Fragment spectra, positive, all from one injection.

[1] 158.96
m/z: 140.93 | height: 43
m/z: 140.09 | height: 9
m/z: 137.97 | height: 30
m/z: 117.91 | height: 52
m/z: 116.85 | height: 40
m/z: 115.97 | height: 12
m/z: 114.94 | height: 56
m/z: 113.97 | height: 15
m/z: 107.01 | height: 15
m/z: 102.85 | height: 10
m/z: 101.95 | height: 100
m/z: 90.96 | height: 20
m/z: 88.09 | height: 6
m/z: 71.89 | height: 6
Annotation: Likely inorganic or metal-containing ion. Confidence 0.65. Eluted at 19 s.

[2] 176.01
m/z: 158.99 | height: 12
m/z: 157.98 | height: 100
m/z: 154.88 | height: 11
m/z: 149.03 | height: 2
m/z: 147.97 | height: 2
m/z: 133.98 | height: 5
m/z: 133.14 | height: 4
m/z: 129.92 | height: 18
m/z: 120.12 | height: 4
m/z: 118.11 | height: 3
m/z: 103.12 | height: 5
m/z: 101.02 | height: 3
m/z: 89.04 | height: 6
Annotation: Likely inorganic or metal-containing ion. Confidence 0.65. Eluted at 56 s.

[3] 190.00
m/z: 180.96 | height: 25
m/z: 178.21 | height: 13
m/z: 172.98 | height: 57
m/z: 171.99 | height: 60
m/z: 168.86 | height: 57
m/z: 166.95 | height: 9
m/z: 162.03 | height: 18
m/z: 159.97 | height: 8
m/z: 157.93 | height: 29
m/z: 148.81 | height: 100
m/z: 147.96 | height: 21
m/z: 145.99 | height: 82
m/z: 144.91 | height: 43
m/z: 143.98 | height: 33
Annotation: Likely inorganic or metal-containing ion. Confidence 0.65. Eluted at 66 s.

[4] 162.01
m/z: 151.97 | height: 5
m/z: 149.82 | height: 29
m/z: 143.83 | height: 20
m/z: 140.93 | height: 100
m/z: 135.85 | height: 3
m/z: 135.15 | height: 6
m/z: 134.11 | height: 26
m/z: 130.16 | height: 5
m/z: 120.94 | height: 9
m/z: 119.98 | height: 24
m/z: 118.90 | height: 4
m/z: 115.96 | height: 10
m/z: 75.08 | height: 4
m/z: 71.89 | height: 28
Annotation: Likely inorganic or metal-containing ion. Confidence 0.65. Eluted at 66 s.

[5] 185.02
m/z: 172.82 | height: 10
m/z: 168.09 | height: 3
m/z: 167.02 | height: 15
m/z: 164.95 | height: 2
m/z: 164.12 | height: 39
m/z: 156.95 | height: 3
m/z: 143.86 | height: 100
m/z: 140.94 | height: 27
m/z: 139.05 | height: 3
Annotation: Likely inorganic or metal-containing ion. Confidence 0.65. Eluted at 68 s.

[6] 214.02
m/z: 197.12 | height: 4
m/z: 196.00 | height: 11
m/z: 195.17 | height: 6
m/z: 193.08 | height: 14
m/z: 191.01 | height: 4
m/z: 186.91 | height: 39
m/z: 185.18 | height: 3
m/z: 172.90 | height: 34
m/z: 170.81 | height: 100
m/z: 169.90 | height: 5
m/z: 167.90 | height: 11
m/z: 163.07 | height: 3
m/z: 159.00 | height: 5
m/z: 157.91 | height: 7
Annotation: Likely inorganic or metal-containing ion. Confidence 0.65. Eluted at 70 s.

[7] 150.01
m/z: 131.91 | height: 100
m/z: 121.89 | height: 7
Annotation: Likely inorganic or metal-containing ion. Confidence 0.65. Eluted at 70 s.

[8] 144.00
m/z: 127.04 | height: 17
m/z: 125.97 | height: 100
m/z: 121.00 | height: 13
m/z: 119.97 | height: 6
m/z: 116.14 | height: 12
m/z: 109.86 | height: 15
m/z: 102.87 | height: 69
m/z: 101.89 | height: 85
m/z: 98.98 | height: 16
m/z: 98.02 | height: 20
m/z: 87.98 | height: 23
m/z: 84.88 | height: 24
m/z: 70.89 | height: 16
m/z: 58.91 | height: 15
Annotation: Likely inorganic or metal-containing ion. Confidence 0.65. Eluted at 73 s.

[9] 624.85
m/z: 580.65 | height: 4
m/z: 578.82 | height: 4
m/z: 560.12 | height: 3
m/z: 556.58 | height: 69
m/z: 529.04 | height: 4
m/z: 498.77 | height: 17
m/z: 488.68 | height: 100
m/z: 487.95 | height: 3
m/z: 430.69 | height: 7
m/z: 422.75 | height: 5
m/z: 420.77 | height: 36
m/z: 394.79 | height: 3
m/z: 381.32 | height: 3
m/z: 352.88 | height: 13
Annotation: Likely inorganic or metal-containing ion. Confidence 0.65. Eluted at 84 s.

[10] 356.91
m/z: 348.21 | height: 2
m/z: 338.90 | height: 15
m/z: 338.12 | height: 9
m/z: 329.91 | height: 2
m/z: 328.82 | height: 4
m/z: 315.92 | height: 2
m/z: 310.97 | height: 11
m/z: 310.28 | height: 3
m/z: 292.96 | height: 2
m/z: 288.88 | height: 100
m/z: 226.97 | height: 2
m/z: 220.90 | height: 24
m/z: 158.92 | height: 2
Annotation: Likely inorganic or metal-containing ion. Confidence 0.65. Eluted at 89 s.

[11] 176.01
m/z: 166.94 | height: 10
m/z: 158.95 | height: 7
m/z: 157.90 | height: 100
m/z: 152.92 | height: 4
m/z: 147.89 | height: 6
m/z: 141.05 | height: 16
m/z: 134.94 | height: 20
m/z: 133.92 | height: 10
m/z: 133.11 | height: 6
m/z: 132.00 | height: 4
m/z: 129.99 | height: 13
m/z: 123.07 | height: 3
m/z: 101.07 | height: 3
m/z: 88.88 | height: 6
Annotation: Likely inorganic or metal-containing ion. Confidence 0.65. Eluted at 154 s.

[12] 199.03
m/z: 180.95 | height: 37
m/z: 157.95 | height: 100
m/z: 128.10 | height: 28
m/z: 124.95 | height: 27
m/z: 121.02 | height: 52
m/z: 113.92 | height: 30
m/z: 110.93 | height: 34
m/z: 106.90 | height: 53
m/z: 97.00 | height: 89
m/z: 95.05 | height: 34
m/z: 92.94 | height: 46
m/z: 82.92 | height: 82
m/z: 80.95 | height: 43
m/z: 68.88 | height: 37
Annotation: Likely inorganic or metal-containing ion. Confidence 0.65. Eluted at 203 s.

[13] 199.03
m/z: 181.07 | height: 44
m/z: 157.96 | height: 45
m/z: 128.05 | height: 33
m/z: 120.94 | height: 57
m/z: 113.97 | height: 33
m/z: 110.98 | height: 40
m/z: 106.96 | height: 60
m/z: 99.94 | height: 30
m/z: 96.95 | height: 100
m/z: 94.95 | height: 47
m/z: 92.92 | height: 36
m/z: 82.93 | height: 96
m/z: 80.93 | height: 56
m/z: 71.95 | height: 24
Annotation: Likely inorganic or metal-containing ion. Confidence 0.65. Eluted at 237 s.

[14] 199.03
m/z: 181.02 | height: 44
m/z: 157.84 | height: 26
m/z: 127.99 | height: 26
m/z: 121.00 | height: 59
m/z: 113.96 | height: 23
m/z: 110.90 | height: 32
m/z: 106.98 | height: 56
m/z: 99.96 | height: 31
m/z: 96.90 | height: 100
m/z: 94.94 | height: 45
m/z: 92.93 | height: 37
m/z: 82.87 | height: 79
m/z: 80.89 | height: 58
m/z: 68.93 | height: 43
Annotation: Likely inorganic or metal-containing ion. Confidence 0.65. Eluted at 306 s.

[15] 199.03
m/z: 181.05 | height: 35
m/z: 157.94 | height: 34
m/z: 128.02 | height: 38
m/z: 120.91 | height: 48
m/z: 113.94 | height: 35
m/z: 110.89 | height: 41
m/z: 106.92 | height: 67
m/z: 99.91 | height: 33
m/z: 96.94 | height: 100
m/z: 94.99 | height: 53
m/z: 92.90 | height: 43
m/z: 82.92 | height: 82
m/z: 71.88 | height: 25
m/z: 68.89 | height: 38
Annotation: Likely inorganic or metal-containing ion. Confidence 0.65. Eluted at 332 s.

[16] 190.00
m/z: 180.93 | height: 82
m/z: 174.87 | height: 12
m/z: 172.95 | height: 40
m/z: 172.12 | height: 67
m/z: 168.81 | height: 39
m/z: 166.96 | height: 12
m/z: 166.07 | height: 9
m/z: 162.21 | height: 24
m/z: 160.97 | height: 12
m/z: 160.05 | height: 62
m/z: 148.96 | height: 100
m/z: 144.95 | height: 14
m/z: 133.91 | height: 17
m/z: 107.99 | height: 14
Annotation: Likely inorganic or metal-containing ion. Confidence 0.65. Eluted at 436 s.

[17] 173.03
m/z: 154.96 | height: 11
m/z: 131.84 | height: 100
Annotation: Likely inorganic or metal-containing ion. Confidence 0.65. Eluted at 465 s.

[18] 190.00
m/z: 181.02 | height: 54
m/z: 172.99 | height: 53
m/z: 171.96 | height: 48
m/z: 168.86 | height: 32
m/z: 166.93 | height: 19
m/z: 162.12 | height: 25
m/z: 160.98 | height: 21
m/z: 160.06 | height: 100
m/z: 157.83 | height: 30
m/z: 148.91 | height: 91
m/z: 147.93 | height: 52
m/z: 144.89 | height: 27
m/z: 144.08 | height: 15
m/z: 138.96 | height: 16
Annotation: Likely inorganic or metal-containing ion. Confidence 0.65. Eluted at 477 s.

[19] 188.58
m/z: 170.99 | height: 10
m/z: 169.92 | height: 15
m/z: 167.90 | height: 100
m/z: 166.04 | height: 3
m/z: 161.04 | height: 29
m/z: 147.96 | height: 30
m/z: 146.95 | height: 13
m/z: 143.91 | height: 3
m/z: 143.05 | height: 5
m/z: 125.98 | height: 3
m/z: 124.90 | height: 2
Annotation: Likely inorganic or metal-containing ion. Confidence 0.65. Eluted at 831 s.

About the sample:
Source given for the study: sea water
Acquired on: TSQ Vantage (Thermo Scientific)
Material: surface seawater
Setting: coastal bay, surface water
Method: reverse phase LC, TSQ Vantage SRM, ESI
Dataset: MetaboLights MTBLS293 - GNPS Metabolites from surface seawater collected in Narragansett Bay
